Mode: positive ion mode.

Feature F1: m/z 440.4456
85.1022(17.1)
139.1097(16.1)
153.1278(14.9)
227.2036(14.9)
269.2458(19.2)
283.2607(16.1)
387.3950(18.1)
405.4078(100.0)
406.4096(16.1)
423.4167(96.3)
Probably FA 28:1, C28H54O2, as [M+NH4]+. RT 1158 s.
Fragment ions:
269.2458 C17H33O2+
283.2607 C18H35O2+
387.3950 C28H51+ (loss of 2 H2O + NH3)
405.4078 C28H53O+ (loss of H2O + NH3)
423.4167 C28H55O2+ (loss of NH3)

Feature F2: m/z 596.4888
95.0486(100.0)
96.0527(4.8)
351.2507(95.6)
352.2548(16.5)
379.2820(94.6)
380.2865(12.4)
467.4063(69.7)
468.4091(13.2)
Ion formula probably C35H66NO6+. RT 1159 s.
Fragment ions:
95.0486 C6H7O+
351.2507 C21H35O4+
379.2820 C23H39O4+
467.4063 C29H55O4+

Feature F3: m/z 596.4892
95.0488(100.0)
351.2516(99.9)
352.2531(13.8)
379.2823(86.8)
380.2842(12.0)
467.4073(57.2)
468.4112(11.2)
Ion formula probably C35H66NO6+. RT 1160 s.
Fragment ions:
95.0488 C6H7O+
351.2516 C21H35O4+
379.2823 C23H39O4+
467.4073 C29H55O4+

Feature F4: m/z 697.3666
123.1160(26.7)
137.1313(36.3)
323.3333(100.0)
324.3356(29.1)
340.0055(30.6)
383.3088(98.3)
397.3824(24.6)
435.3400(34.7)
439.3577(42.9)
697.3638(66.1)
Fragments with one fitting formula: 137.1313 C10H17+, 123.1160 C9H15+. No formula scored well. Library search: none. RT 1167 s.

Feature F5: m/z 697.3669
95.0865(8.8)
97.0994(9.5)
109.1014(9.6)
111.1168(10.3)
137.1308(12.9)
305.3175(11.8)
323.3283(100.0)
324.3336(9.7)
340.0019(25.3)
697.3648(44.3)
Fragments with one fitting formula: 111.1168 C8H15+. No formula scored well. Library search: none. RT 1168 s.

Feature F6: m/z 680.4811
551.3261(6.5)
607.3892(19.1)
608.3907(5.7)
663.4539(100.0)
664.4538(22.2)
Ranked ion formulas (unconfirmed): C49H62NO+, score 0.56; C35H67N3NaO8+, score 0.12; C41H66N3O3S+, score 0.09. If right, neutral C49H58O, [M+NH4]+. Assuming C49H62NO+: main product ions: 663.4539 C49H59O+, 607.3892 C45H51O+, 551.3261 C41H43O+. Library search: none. RT 1170 s.

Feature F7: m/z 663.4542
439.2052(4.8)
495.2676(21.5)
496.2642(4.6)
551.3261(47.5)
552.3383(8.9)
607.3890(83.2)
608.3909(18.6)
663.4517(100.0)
Mass differences fit C4H8 to 607.3890. No formula scored well. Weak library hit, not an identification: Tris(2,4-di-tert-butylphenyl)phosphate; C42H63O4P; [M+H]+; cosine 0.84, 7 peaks. RT 1170 s.

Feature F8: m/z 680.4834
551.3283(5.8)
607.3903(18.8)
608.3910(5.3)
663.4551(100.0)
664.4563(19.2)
Mass differences fit NH3 to 663.4551. Ranked ion formulas (unconfirmed): C37H66N3O8+, score 0.53; C35H71NO9P+, score 0.37. Assuming C37H66N3O8+: main product ions: 663.4551 C37H63N2O8+, 607.3903 C33H55N2O8+, 551.3283 C29H47N2O8+. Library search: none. RT 1172 s.

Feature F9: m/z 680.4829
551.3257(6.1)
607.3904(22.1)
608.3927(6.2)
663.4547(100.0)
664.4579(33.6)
Mass differences fit NH3 to 663.4547. Ranked ion formulas (unconfirmed): C49H62NO+, score 0.27. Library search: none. RT 1173 s.

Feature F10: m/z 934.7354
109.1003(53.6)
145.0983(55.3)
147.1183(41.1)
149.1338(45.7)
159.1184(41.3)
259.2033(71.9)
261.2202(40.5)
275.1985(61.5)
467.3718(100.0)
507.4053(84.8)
Fragments with one fitting formula: 109.1003 C8H13+. No formula scored well. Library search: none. RT 1173 s.

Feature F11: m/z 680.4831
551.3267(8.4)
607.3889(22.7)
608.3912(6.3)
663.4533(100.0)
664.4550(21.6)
Mass differences fit NH3 to 663.4533. Ranked ion formulas (unconfirmed): C37H66N3O8+, score 0.55; C49H62NO+, score 0.20. Assuming C37H66N3O8+: fragments: 663.4533 C37H63N2O8+, 607.3889 C33H55N2O8+, 551.3267 C29H47N2O8+. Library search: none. RT 1174 s.

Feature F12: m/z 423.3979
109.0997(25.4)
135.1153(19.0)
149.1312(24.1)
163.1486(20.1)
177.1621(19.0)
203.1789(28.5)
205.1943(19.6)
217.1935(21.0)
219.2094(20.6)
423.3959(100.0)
Ion formula probably C31H51+. RT 1174 s.
Fragment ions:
109.0997 C8H13+
135.1153 C10H15+
149.1312 C11H17+
177.1621 C13H21+
203.1789 C15H23+
205.1943 C15H25+
217.1935 C16H25+
219.2094 C16H27+
423.3959 C31H51+ precursor

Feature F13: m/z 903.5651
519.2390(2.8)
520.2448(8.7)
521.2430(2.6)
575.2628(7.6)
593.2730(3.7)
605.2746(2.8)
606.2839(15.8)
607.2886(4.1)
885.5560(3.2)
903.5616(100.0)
Ion formula probably C55H75N4O7+. This spectrum alone may not be enough to confirm it. RT 1184 s.

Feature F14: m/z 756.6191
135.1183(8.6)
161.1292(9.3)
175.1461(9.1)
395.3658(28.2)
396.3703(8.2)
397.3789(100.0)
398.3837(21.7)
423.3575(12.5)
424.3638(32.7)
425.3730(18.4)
No formula scored well. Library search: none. RT 1186 s.

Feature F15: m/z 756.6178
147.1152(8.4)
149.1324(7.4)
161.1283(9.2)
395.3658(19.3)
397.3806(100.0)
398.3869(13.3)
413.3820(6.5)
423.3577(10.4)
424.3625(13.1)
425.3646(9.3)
Fragments with one fitting formula: 147.1152 C11H15+. No formula scored well. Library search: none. RT 1187 s.

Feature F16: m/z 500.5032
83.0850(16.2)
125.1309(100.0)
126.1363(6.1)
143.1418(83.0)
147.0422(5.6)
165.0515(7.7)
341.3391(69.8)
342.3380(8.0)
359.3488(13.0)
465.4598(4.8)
Ion C31H66NO3+, likely [M+NH4]+ of C31H62O3; structure open. Likely class: Fatty Acyls. RT 1188 s.
Chance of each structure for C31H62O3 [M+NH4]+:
9-hydroxynonyl docosanoate, CCCCCCCCCCCCCCCCCCCCCC(=O)OCCCCCCCCCO (28%)
none of these (72%)
Fragment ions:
83.0850 C6H11+
125.1309 C9H17+
143.1418 C9H19O+
341.3391 C22H45O2+
359.3488 C22H47O3+

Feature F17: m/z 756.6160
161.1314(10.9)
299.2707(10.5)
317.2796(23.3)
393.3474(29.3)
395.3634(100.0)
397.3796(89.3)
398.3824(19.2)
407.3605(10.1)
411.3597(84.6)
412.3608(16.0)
No formula scored well. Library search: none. RT 1198 s.

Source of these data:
Species: Euphorbia acanthothamnos
Acquired on: maXis
Run details: extract: ethyl acetate then acetonitrile; method: LC-MS/MS reverse phase C18, ESI positive, qTOF maXis II; material: whole plant, pooled specimens; setting: botanical garden greenhouse
Data set: Metabolomic profiles of 43 Euphorbia species
